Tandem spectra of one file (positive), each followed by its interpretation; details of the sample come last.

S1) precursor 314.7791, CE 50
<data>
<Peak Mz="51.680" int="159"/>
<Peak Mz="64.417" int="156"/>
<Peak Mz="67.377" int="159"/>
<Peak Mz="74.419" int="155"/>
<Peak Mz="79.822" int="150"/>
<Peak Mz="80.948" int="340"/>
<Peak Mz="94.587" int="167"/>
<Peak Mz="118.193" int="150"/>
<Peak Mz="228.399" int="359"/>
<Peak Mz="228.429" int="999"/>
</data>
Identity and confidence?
Reads as inorganic or metal-containing ion. This scan alone may not settle the call. Retention time: 8.5 min.

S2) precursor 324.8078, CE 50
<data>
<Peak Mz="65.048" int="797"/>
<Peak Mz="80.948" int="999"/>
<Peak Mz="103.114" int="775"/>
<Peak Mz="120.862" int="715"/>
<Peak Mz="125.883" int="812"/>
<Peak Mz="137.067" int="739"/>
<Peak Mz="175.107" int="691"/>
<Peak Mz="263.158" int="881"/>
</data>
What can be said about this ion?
Reads as inorganic or metal-containing ion. This scan alone may not settle the call. Retention time: 8.5 min.

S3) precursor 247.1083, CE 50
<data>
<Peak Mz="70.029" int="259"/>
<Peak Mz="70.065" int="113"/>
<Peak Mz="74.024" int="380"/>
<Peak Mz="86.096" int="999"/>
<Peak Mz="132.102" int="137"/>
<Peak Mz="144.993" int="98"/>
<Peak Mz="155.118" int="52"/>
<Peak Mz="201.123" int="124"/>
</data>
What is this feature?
Ion C8H20N2NaO3S+, likely [M+Na]+ of C8H20N2O3S; structure open. Class: Organic sulfonic acids and derivatives. This scan alone may not settle the call. The spectrum may be mixed. Retention time: 8.5 min.
Peak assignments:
m/z 155.118 C8H15N2O+
m/z 144.993 C3H6NaO3S+
m/z 132.102 C6H14NO2+
m/z 86.096 C5H12N+
m/z 74.024 C2H4NO2+
m/z 70.065 C4H8N+
m/z 70.029 C3H4NO+
Structure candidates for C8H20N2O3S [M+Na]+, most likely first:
3-[3-aminopropyl(dimethyl)azaniumyl]propane-1-sulfonate, C[N+](C)(CCCN)CCCS(=O)(=O)[O-]: 26%
not listed: 74%

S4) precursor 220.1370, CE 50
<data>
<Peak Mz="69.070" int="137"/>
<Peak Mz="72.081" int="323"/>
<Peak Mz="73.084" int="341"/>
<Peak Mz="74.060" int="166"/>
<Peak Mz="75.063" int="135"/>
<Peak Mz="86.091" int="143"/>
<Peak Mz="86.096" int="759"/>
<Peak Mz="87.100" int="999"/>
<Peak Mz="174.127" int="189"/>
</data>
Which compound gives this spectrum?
The ion is C9H19N2O4+. What was isolated is the M+1 isotope of that ion. Retention time: 8.5 min.

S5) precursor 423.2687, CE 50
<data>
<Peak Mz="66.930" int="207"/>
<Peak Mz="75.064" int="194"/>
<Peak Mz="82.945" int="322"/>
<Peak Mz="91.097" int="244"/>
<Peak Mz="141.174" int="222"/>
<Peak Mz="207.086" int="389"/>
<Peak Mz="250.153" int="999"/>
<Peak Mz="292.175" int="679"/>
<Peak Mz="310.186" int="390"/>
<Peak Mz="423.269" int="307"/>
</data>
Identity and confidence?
Ion C18H36N6NaO4+, likely [M+Na]+ of C18H36N6O4; structure open. Class: Polypeptides. This scan alone may not settle the call. Retention time: 8.5 min.
Peak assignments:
m/z 423.269 C18H36N6NaO4+ (precursor)
m/z 310.186 C12H25N5NaO3+
m/z 292.175 C12H23N5NaO2+
m/z 250.153 C11H21N3NaO2+
m/z 207.086 C7H12N4NaO2+

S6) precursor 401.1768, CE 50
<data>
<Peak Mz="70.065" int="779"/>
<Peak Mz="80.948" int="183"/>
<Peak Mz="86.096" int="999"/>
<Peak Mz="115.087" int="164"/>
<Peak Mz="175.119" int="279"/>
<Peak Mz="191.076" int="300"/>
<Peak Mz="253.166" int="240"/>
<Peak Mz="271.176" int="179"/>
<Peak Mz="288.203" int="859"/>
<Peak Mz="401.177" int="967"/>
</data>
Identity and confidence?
Low-mass fragments fit 115.087 C5H11N2O+, 86.096 C5H12N+, 70.065 C4H8N+. Often a marker: 86.096 (leucine or isoleucine immonium), 70.065 (proline immonium); isomers are possible. The spectrum may be mixed. Retention time: 8.5 min.

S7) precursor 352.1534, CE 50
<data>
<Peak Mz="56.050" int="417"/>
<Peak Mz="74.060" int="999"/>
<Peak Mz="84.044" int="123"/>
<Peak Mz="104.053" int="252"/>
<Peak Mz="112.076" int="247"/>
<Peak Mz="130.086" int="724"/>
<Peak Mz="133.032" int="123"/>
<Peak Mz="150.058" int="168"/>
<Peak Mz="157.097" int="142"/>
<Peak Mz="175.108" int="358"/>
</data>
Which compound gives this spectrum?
[M+H]+ of C13H25N3O6S; a weak lead is Thr-Thr-Met, CSCCC(NC(=O)C(NC(=O)C(N)C(C)O)C(C)O)C(=O)O or something close to it. Retention time: 8.5 min.
Peak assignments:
m/z 175.108 C7H15N2O3+
m/z 157.097 C7H13N2O2+
m/z 150.058 C5H12NO2S+
m/z 133.032 C5H9O2S+
m/z 130.086 C6H12NO2+
m/z 112.076 C6H10NO+
m/z 104.053 C4H10NS+
m/z 84.044 C4H6NO+
m/z 74.060 C3H8NO+
m/z 56.050 C3H6N+
Structure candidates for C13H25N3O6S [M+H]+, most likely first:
Thr-Thr-Met, CSCCC(NC(=O)C(NC(=O)C(N)C(C)O)C(C)O)C(=O)O: 32%
not listed: 68%

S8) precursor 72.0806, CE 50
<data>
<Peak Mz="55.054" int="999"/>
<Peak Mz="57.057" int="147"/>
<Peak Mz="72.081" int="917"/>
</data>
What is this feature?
The ion is C4H10N+. Possibly formed in the source. Retention time: 8.5 min.
Peak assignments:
m/z 72.081 C4H10N+ (precursor)
m/z 55.054 C4H7+

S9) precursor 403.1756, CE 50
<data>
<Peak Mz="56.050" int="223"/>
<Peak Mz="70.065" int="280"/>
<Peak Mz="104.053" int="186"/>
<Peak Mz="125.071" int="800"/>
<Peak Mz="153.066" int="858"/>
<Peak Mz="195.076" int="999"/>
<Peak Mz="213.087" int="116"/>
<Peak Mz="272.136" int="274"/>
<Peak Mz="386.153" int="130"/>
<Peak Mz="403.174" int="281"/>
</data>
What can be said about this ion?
Formula candidates: C23H23N4O3+, score 0.51; C15H27N6O5S+, score 0.48. Top candidate: [M+H]+ of C23H22N4O3. If C23H23N4O3+: assigned ions: 195.076 C9H11N2O3+, 153.066 C7H9N2O2+, 125.071 C6H9N2O+, 70.065 C4H8N+, 56.050 C3H6N+. Retention time: 8.5 min.

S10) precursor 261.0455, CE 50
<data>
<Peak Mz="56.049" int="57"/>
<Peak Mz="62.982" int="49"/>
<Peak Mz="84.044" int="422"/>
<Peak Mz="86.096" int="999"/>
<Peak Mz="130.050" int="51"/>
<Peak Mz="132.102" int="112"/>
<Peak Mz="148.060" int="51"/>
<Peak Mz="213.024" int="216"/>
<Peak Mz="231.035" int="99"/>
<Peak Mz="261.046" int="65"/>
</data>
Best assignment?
Formula candidates: C9H14N2O3PS+, score 0.78. Top candidate: [M+H]+ of C9H13N2O3PS. If C9H14N2O3PS+: main product ions: 86.096 C5H12N+, 56.049 C3H6N+. The spectrum may be mixed. Retention time: 8.5 min.

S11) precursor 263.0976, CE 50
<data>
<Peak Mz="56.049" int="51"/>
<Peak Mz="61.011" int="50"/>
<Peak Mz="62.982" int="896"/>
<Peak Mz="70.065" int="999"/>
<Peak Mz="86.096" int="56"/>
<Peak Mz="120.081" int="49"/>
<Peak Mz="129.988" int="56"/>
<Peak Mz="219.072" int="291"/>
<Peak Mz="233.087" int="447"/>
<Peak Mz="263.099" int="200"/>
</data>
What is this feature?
Mass differences fit CH2O to 233.087. Low-mass fragments fit 70.065 C4H8N+, 56.049 C3H6N+. Often a marker: 70.065 (proline immonium); isomers are possible. Retention time: 8.5 min.

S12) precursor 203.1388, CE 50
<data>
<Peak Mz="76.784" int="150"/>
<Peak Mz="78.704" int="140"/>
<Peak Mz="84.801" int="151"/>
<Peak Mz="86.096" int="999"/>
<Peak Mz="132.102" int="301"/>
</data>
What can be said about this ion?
Ion C9H19N2O3+, likely [M+H]+ of C9H18N2O3; structure open. Class: Carboxylic acids and derivatives. Retention time: 8.5 min.
Peak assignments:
m/z 132.102 C6H14NO2+
m/z 86.096 C5H12N+
Structure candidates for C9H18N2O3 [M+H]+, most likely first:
Ala-Leu, CC(C)CC(NC(=O)C(C)N)C(=O)O: 27%
Ala-Ile, CCC(C)C(NC(=O)C(C)N)C(=O)O: 10%
not listed: 63%

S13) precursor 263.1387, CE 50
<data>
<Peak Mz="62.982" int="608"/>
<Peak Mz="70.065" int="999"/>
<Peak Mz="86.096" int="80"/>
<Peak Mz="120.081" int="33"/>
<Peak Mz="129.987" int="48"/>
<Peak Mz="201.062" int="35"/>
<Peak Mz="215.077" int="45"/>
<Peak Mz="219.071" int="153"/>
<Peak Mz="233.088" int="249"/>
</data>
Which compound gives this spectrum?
The ion is C14H19N2O3+. Possibly formed in the source. The spectrum may be mixed. Retention time: 8.5 min.

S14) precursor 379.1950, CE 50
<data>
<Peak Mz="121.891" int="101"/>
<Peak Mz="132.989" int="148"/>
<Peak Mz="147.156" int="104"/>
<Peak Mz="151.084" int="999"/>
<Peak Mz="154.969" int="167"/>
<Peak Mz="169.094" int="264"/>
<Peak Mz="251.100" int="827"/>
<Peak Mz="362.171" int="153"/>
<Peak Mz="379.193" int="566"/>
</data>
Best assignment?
Ion formula probably C16H28N4NaO5+. Retention time: 8.6 min.
Peak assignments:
m/z 379.193 C16H28N4NaO5+ (precursor)
m/z 251.100 C10H16N2NaO4+
m/z 169.094 C6H14N2NaO2+
m/z 154.969 C2N2NaO5+
m/z 151.084 C6H12N2NaO+
Structure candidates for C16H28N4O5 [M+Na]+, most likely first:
PyroGlu-Val-Lys, CC(C)C(NC(=O)C1CCC(=O)N1)C(=O)NC(CCCCN)C(=O)O: 21%
not listed: 79%

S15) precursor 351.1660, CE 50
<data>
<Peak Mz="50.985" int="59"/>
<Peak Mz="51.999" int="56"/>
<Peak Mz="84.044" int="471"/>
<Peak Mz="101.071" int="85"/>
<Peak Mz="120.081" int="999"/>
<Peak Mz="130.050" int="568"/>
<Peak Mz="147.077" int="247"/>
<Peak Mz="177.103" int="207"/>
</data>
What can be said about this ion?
Likely Gly-Phe-Gln, NCC(=O)NC(Cc1ccccc1)C(=O)NC(CCC(N)=O)C(=O)O or a close isomer (C16H22N4O5, [M+H]+). Class: Carboxylic acids and derivatives. Retention time: 8.6 min.
Peak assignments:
m/z 177.103 C10H13N2O+
m/z 147.077 C5H11N2O3+
m/z 130.050 C5H8NO3+
m/z 120.081 C8H10N+
m/z 101.071 C4H9N2O+
m/z 84.044 C4H6NO+
Structure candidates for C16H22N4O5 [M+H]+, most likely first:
Gly-Phe-Gln, NCC(=O)NC(Cc1ccccc1)C(=O)NC(CCC(N)=O)C(=O)O: 74%
not listed: 26%

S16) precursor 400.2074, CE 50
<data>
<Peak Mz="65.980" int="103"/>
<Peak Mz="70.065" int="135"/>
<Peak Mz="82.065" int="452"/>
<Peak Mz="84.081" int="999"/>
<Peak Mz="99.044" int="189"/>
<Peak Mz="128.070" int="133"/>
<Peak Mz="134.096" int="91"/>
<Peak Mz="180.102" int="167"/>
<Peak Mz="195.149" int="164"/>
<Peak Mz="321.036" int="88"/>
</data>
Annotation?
Formula candidates: C18H30N3O7+, score 0.84. Top candidate: [M+H]+ of C18H29N3O7. If C18H30N3O7+: fragment formulas: 195.149 C11H19N2O+, 180.102 C10H14NO2+, 134.096 C9H12N+, 128.070 C6H10NO2+, 99.044 C5H7O2+, 84.081 C5H10N+, 82.065 C5H8N+, 70.065 C4H8N+. Retention time: 8.6 min.

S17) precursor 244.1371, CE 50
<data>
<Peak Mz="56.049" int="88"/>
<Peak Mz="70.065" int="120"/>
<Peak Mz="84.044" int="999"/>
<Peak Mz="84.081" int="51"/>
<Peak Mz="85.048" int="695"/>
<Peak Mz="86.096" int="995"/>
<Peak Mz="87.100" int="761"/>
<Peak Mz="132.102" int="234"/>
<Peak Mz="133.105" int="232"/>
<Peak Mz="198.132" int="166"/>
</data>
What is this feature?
Ion C11H19N2O4+, likely [M+H]+ of C11H18N2O4; structure open. What was isolated is the M+1 isotope of that ion. Retention time: 8.6 min.

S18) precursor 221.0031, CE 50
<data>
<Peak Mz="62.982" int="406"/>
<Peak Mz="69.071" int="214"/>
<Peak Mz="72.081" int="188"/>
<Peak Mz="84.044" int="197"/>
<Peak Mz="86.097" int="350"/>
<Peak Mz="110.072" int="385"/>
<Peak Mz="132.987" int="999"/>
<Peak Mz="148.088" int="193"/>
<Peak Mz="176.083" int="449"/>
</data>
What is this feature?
No annotation. Retention time: 8.6 min.

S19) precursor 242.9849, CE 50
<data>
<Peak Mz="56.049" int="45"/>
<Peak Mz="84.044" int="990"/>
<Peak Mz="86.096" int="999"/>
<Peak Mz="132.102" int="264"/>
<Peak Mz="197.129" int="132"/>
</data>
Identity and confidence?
Unknown. The spectrum may be mixed. Retention time: 8.6 min.

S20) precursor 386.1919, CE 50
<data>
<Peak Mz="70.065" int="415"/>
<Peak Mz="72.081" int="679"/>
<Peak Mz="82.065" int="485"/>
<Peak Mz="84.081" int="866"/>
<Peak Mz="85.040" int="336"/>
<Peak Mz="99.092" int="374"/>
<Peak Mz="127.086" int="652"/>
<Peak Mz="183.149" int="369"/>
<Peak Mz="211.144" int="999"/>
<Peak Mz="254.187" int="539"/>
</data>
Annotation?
Ion formula probably C17H28N3O7+. Retention time: 8.6 min.
Peak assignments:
m/z 211.144 C11H19N2O2+
m/z 183.149 C10H19N2O+
m/z 127.086 C6H11N2O+
m/z 99.092 C5H11N2+
m/z 85.040 C3H5N2O+
m/z 84.081 C5H10N+
m/z 82.065 C5H8N+
m/z 72.081 C4H10N+
m/z 70.065 C4H8N+

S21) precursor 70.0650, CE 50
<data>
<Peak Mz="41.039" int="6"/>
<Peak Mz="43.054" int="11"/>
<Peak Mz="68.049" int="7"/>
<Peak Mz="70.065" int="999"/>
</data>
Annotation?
The ion is C4H8N+. Retention time: 8.6 min.
Peak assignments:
m/z 70.065 C4H8N+ (precursor)
m/z 43.054 C3H7+
m/z 41.039 C3H5+

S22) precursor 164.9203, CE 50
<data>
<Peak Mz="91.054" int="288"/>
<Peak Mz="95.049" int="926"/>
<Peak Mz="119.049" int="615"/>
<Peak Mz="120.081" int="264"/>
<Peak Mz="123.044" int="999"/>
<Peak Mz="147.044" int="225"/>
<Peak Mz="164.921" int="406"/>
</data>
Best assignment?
Unknown. Retention time: 8.6 min.

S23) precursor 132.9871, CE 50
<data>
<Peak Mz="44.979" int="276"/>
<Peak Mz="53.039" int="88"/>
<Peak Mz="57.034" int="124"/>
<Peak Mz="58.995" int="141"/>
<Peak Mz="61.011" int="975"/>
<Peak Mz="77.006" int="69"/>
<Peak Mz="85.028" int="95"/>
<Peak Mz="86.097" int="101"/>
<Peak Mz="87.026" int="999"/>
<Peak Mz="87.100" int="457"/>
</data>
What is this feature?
Reads as aluminium adduct ion (AlC3H5NOCl+). The spectrum may be mixed. Retention time: 8.6 min.

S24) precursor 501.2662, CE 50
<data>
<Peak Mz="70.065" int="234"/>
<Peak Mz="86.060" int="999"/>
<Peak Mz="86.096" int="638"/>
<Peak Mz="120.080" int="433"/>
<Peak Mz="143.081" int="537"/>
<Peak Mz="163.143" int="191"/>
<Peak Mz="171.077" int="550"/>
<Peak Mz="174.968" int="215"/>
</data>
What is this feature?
Formula candidates: C21H37N6O8+, score 0.11. Low-mass fragments fit 171.077 C7H11N2O3+, 143.081 C6H11N2O2+, 120.080 C8H10N+, 86.096 C5H12N+, 86.060 C4H8NO+, 70.065 C4H8N+. Often a marker: 120.080 (phenylalanine immonium), 86.096 (leucine or isoleucine immonium), 70.065 (proline immonium); isomers are possible. Retention time: 8.6 min.

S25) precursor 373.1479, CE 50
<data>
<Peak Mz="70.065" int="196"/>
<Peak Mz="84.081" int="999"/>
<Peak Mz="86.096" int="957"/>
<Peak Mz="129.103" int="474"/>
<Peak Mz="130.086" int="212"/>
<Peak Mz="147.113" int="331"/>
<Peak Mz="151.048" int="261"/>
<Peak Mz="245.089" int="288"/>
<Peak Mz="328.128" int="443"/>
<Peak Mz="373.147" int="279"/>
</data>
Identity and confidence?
Ion formula probably C16H22N4NaO5+. Retention time: 8.6 min.
Peak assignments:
m/z 373.147 C16H22N4NaO5+ (precursor)
m/z 245.089 C11H14N2NaO3+
m/z 151.048 C5H8N2NaO2+
m/z 147.113 C6H15N2O2+
m/z 130.086 C6H12NO2+
m/z 129.103 C6H13N2O+
m/z 86.096 C5H12N+
m/z 84.081 C5H10N+
m/z 70.065 C4H8N+

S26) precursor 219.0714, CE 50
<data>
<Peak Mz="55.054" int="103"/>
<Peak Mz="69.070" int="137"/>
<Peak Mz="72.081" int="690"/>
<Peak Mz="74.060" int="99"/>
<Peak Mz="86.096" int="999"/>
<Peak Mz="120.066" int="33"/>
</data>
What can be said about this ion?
No confident match or formula. The spectrum may be mixed. Retention time: 8.6 min.

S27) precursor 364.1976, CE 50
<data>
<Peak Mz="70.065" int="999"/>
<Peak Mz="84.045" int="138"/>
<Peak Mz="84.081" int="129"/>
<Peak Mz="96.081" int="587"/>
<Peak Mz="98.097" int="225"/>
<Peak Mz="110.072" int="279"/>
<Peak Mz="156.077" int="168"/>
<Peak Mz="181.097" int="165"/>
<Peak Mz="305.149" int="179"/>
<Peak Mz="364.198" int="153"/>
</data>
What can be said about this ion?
Formula candidates: C17H26N5O4+, score 0.87. Top candidate: [M+H]+ of C17H25N5O4. If C17H26N5O4+: main product ions: 305.149 C16H21N2O4+, 181.097 C9H13N2O2+, 156.077 C6H10N3O2+, 110.072 C5H8N3+, 98.097 C6H12N+, 96.081 C6H10N+, 84.081 C5H10N+, 84.045 C4H6NO+, 70.065 C4H8N+. Retention time: 8.6 min.

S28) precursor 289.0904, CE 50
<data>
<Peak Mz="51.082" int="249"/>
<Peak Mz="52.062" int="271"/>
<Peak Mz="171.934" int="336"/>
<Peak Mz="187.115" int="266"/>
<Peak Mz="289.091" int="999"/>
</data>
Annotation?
The ion is C11H14N4NaO4+. Another ion of the same compound would help confirm this. Much of the strong signal is not assigned to this ion. Retention time: 8.6 min.

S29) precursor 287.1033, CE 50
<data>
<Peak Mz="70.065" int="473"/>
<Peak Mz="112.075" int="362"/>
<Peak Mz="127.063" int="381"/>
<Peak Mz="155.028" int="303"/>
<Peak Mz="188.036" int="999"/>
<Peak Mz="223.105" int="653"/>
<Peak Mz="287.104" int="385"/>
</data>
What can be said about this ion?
Ion C10H20N2NaO4S+, likely [M+Na]+ of C10H20N2O4S; structure open. Class: Carboxylic acids and derivatives. This scan alone may not settle the call. Retention time: 8.6 min.
Peak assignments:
m/z 287.104 C10H20N2NaO4S+ (precursor)
m/z 223.105 C9H16N2NaO3+
m/z 188.036 C5H11NNaO3S+
m/z 155.028 C6H7N2OS+
m/z 112.075 C6H10NO+
m/z 70.065 C4H8N+
Structure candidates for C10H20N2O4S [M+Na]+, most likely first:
CC(C)C(N)C(=O)NC(CC[S+](C)[O-])C(=O)O: 22%
CC(C)C(NC(=O)C(N)CCS(C)=O)C(=O)O (in silico): 5%
not listed: 73%

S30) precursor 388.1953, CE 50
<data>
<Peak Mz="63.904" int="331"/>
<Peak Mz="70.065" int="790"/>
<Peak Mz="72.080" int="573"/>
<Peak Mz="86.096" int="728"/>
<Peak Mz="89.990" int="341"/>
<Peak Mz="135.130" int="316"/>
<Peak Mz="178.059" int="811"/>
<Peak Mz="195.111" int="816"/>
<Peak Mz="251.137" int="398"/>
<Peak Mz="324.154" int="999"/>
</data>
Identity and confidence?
Ion C17H27N5NaO4+, likely [M+Na]+ of C17H27N5O4; structure open. The spectrum may be mixed. Retention time: 8.6 min.
Peak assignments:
m/z 251.137 C11H20N2NaO3+
m/z 178.059 C6H9N3NaO2+
m/z 86.096 C5H12N+
m/z 72.080 C4H10N+
m/z 70.065 C4H8N+
Structure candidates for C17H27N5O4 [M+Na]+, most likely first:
CCC(C)C(N)C(=O)NC(Cc1cnc[nH]1)C(=O)N1CCCC1C(=O)O: 15%
CC(C)CC(N)C(=O)NC(Cc1cnc[nH]1)C(=O)N1CCCC1C(=O)O: 6%
not listed: 79%

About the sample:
Sample origin: Escherichia coli
Mass spectrometer: Thermo Orbitrap Exploris 240
Time: 2 h
Strain: clinical isolate
Dose: 4x MIC
Material: culture supernatant
Dataset: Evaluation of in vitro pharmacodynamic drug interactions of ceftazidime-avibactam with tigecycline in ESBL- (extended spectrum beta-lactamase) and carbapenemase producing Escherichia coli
